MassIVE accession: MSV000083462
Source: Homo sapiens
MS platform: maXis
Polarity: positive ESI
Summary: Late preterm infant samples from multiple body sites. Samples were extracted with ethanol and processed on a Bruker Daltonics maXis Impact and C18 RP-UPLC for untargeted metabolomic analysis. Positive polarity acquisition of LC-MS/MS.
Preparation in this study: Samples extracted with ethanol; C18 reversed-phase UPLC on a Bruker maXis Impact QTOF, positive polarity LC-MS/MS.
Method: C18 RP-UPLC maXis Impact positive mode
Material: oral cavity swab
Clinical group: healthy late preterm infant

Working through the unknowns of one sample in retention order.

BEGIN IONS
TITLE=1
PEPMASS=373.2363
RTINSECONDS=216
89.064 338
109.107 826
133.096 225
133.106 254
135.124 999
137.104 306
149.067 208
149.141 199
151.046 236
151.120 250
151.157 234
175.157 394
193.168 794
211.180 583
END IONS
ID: Precursor loses C6H10O5 to 211.180. Small ions: 149.141 C5H17N4O+.

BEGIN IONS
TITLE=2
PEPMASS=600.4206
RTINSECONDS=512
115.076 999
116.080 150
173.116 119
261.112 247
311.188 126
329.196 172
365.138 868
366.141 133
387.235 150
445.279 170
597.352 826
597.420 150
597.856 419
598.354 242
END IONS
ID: Unknown.

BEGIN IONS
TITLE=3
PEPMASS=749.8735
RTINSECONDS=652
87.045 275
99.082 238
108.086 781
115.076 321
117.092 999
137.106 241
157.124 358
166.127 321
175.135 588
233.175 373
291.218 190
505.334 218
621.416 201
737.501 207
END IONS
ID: Small ions: 87.045 C4H7O2+.
